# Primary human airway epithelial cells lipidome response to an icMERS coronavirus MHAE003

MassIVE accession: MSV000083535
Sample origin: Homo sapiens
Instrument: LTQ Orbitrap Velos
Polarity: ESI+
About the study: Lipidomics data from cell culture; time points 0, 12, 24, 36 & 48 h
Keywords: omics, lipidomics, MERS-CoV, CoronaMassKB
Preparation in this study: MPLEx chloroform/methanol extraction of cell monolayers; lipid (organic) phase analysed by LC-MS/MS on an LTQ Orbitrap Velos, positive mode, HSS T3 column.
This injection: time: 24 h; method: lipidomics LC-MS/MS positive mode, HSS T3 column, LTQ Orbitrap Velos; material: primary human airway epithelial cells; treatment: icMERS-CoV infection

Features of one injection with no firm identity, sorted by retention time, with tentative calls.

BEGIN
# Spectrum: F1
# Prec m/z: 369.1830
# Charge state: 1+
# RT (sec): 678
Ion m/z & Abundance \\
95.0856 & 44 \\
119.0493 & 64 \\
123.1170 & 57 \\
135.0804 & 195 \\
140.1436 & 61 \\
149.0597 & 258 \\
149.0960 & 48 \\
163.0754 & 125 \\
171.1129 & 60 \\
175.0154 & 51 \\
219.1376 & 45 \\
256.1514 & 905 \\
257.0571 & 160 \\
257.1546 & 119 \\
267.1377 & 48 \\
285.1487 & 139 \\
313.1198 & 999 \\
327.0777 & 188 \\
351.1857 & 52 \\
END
Neutral losses: C4H8 to 313.1198. Fragments with one fitting formula: 140.1436 C9H18N+, 123.1170 C9H15+.

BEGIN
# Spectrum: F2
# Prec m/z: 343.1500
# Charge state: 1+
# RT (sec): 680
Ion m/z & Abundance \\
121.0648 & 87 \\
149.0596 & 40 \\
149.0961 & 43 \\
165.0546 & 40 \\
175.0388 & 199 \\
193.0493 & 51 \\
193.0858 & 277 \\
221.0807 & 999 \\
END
Ranked ion formulas (unconfirmed): C15H23N2O7+ 0.22.

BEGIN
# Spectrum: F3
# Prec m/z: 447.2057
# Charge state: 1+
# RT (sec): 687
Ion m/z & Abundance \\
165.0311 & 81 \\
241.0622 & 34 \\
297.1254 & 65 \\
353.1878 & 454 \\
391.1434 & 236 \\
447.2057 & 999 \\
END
Neutral losses: C4H8 to 391.1434. Ranked ion formulas (unconfirmed): C21H37O6P2+ 0.13.

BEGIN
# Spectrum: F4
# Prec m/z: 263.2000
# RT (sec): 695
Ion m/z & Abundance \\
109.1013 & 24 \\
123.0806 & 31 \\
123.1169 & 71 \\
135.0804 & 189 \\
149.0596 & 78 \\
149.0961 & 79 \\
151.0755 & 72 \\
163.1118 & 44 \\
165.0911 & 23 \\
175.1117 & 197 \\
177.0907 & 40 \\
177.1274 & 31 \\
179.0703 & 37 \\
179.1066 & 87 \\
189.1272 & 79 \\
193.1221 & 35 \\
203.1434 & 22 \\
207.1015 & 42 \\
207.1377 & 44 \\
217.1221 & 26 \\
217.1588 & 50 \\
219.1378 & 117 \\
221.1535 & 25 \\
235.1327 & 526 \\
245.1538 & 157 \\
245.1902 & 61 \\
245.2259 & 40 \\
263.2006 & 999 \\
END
Best ion formula, uncertain: C17H27O2+. (p = 0.89).
Peak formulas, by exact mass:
263.2006 = precursor
245.1902 = C17H25O+ loss of H2O
221.1535 = C14H21O2+ loss of C3H6
219.1378 = C14H19O2+ loss of C3H8
217.1588 = C15H21O+ loss of C2H6O
207.1377 = C13H19O2+ loss of C4H8
203.1434 = C14H19O+ loss of C3H8O
193.1221 = C12H17O2+ loss of C5H10
189.1272 = C13H17O+ loss of C4H10O
179.1066 = C11H15O2+ loss of C6H12
177.1274 = C12H17O+ loss of C5H10O
177.0907 = C11H13O2+ loss of C6H14
175.1117 = C12H15O+ loss of C5H12O
165.0911 = C10H13O2+ loss of C7H14
163.1118 = C11H15O+ loss of C6H12O
151.0755 = C9H11O2+ loss of C8H16
149.0961 = C10H13O+ loss of C7H14O
149.0596 = C9H9O2+ loss of C8H18
135.0804 = C9H11O+ loss of C8H16O
123.1169 = C9H15+ loss of C8H12O2
123.0806 = C8H11O+ loss of C9H16O
109.1013 = C8H13+ loss of C9H14O2

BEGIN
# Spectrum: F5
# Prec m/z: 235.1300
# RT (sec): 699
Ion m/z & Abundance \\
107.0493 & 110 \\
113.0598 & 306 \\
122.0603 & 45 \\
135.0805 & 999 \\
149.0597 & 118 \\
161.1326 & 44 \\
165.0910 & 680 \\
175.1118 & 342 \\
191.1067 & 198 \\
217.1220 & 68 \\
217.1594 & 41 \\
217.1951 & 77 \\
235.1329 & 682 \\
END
Ion C14H19O3+, likely [M+H]+ of C14H18O3; structure open. (p = 0.84).
Peak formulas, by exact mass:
235.1329 = precursor
217.1220 = C14H17O2+ loss of H2O
191.1067 = C12H15O2+ loss of C2H4O
175.1118 = C12H15O+ loss of C2H4O2
165.0910 = C10H13O2+ loss of C4H6O
161.1326 = C12H17+ loss of C2H2O3
149.0597 = C9H9O2+ loss of C5H10O
135.0805 = C9H11O+ loss of C5H8O2
113.0598 = C6H9O2+ loss of C8H10O
107.0493 = C7H7O+ loss of C7H12O2

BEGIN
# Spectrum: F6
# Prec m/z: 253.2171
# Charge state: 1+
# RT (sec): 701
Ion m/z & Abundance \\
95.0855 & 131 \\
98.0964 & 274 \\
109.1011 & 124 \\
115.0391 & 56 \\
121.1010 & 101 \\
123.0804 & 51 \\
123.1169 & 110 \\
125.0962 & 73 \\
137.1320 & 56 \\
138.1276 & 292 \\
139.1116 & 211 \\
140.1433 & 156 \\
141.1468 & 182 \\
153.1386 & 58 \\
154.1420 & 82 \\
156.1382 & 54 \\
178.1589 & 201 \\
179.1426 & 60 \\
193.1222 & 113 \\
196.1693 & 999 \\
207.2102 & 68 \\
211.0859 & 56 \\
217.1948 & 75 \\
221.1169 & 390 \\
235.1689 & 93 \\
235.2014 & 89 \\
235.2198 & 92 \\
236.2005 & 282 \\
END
Best ion formula, uncertain: C16H29O2+. This spectrum alone may not be enough to confirm it.

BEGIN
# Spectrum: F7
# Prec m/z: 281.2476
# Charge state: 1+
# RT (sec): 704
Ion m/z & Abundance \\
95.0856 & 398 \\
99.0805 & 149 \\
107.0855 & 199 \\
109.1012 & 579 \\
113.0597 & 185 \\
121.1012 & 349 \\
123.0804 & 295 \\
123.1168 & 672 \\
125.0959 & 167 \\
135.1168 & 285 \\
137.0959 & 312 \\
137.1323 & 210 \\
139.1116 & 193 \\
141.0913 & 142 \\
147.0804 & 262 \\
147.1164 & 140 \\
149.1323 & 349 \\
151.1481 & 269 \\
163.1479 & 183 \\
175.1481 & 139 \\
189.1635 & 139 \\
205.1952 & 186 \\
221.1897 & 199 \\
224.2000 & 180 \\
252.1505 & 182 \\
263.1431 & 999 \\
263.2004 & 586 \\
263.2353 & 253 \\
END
Fragments with one fitting formula: 163.1479 C12H19+, 151.1481 C11H19+, 149.1323 C11H17+, 141.0913 C8H13O2+, 137.1323 C10H17+, 135.1168 C10H15+, 123.1168 C9H15+, 121.1012 C9H13+, 109.1012 C8H13+, 107.0855 C8H11+, 95.0856 C7H11+.

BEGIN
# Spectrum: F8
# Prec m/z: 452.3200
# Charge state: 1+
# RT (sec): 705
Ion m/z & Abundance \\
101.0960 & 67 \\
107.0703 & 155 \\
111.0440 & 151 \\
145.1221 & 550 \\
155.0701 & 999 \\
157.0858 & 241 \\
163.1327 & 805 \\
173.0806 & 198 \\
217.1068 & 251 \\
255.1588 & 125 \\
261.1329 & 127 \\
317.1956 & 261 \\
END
[M+NH4]+ of C22H42O8, probably Bis[2-(2-butoxyethoxy)ethyl] hexandioate, CCCCOCCOCCOC(=O)CCCCC(=O)OCCOCCOCCCC. (p = 0.72).
Peak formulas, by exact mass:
217.1068 = C10H17O5+
173.0806 = C8H13O4+
163.1327 = C8H19O3+ (*OCCOCCOCCCC)
157.0858 = C8H13O3+
155.0701 = C8H11O3+
145.1221 = C8H17O2+ (*CCOCCOCCCC)
111.0440 = C6H7O2+
107.0703 = C4H11O3+
101.0960 = C6H13O+ (*CCOCCCC)
Possible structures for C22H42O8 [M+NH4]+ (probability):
Bis[2-(2-butoxyethoxy)ethyl] hexandioate, CCCCOCCOCCOC(=O)CCCCC(=O)OCCOCCOCCCC 72%
bis[2-[2-(2-methylpropoxy)ethoxy]ethyl] hexanedioate, CC(C)COCCOCCOC(=O)CCCCC(=O)OCCOCCOCC(C)C 7%
bis[2-(2-butoxyethoxy)ethyl] 3-methylpentanedioate, CCCCOCCOCCOC(=O)CC(C)CC(=O)OCCOCCOCCCC 3%
other 18%

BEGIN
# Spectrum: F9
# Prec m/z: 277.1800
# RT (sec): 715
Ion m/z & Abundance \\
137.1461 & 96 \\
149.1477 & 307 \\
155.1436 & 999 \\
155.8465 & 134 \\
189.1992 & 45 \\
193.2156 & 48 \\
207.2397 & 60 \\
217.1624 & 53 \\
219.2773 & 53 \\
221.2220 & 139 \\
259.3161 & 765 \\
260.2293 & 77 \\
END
Ion formula C17H25O3+; adduct and structure open. A better scan would help confirm this. Some main peaks are unassigned, so the spectrum may be mixed.

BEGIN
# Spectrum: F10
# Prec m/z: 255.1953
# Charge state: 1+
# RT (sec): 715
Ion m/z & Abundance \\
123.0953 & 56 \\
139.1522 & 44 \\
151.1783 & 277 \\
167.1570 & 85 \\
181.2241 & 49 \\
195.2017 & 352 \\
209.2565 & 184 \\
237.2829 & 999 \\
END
Best ion formula, uncertain: C15H27O3+. A better scan would help confirm this. Some main peaks are unassigned, so the spectrum may be mixed.

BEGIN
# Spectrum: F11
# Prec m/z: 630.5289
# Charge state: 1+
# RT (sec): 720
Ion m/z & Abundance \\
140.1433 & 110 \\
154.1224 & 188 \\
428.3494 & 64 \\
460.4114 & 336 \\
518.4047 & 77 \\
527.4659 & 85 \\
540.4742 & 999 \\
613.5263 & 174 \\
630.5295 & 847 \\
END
Reads as inorganic or metal-containing ion. A better scan would help confirm this. (p = 0.78)

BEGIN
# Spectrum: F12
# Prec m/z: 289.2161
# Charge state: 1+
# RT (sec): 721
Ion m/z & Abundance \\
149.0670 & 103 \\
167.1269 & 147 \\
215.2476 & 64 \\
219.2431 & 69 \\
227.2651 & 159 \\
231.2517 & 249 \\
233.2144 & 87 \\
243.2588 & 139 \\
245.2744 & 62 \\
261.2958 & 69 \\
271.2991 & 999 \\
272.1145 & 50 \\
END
Ion formula C19H29O2+; adduct and structure open. A better scan would help confirm this. Some main peaks are unassigned, so the spectrum may be mixed.

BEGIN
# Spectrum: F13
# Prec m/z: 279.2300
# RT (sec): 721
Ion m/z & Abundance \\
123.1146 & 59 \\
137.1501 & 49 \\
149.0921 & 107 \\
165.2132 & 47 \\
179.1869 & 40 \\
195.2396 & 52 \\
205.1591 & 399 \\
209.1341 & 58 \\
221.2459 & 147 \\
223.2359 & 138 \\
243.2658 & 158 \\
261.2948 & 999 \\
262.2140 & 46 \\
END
Ion formula C18H31O2+; adduct and structure open. A better scan would help confirm this. Some main peaks are unassigned, so the spectrum may be mixed.

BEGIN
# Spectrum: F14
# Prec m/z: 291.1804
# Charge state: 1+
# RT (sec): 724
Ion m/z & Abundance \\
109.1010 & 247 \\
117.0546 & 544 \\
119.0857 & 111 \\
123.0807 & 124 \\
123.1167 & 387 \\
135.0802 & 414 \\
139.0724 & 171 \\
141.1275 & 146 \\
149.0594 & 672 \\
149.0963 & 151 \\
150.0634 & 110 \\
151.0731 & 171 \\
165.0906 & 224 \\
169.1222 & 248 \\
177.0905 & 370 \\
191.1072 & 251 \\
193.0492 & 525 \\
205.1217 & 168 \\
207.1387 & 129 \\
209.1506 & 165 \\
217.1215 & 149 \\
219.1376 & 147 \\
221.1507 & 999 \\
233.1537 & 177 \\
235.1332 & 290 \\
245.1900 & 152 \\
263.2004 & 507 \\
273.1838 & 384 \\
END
Fragments with one fitting formula: 123.1167 C9H15+, 117.0546 C5H9O3+, 109.1010 C8H13+.

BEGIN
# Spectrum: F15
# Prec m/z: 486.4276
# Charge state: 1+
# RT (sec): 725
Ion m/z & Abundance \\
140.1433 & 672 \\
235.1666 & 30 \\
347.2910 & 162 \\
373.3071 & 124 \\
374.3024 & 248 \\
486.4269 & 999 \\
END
Best ion formula, uncertain: C28H52N7+. (p = 0.50).
Peak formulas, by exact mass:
486.4269 = precursor
374.3024 = C20H36N7+ loss of C8H16
373.3071 = C21H37N6+ loss of C7H15N
347.2910 = C19H35N6+ loss of C9H17N
235.1666 = C11H19N6+
140.1433 = C9H18N+
Possible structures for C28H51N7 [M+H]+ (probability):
CCCCCCCCN(c1nc(N2CCCC2)nc(N2CCCC2)n1)C1CC(C)(C)NC(C)(C)C1 18%
other 82%

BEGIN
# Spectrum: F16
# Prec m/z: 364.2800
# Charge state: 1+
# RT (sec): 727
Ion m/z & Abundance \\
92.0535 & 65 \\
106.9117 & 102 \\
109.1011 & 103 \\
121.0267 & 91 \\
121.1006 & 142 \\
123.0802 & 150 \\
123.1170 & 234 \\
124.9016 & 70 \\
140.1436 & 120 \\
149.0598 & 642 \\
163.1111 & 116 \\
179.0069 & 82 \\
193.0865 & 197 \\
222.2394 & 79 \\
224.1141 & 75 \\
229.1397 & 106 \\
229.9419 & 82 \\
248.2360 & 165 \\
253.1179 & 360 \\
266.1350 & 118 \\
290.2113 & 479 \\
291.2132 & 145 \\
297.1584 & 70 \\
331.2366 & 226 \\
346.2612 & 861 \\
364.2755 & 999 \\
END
Fragments with one fitting formula: 140.1436 C9H18N+, 123.1170 C9H15+, 121.1006 C9H13+, 109.1011 C8H13+.

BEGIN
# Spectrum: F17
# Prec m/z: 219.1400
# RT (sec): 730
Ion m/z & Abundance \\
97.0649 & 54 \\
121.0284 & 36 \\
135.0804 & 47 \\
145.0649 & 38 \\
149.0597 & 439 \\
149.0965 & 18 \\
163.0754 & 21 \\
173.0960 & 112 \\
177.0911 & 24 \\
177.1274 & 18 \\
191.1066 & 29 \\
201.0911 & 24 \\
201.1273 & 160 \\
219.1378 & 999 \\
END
Ion C14H19O2+, likely [M+H]+ of C14H18O2; structure open. (p = 0.75).
Peak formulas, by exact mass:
219.1378 = precursor
201.1273 = C14H17O+ loss of H2O
191.1066 = C12H15O2+ loss of C2H4
177.1274 = C12H17O+ loss of C2H2O
177.0911 = C11H13O2+ loss of C3H6
173.0960 = C12H13O+ loss of C2H6O
163.0754 = C10H11O2+ loss of C4H8
149.0965 = C10H13O+ loss of C4H6O
149.0597 = C9H9O2+ loss of C5H10
145.0649 = C10H9O+ loss of C4H10O
135.0804 = C9H11O+ loss of C5H8O
121.0284 = C7H5O2+ loss of C7H14
97.0649 = C6H9O+ loss of C8H10O

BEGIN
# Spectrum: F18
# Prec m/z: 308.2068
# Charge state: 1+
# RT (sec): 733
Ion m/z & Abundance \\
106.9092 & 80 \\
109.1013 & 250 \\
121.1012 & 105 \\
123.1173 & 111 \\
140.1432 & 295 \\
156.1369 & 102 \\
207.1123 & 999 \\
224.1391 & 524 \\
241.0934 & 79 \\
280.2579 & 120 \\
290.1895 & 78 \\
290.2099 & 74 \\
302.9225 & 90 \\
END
Fragments with one fitting formula: 140.1432 C9H18N+, 123.1173 C9H15+.

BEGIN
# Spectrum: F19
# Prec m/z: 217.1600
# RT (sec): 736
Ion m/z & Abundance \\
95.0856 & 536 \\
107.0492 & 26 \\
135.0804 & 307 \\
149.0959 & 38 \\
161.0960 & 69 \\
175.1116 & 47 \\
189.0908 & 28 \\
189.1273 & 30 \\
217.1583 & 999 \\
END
Ion C15H21O+, likely [M+H]+ of C15H20O; structure open. (p = 0.85).
Peak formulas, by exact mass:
217.1583 = precursor
189.1273 = C13H17O+ loss of C2H4
175.1116 = C12H15O+ loss of C3H6
161.0960 = C11H13O+ loss of C4H8
149.0959 = C10H13O+ loss of C5H8
135.0804 = C9H11O+ loss of C6H10
107.0492 = C7H7O+ loss of C8H14
95.0856 = C7H11+ loss of C8H10O
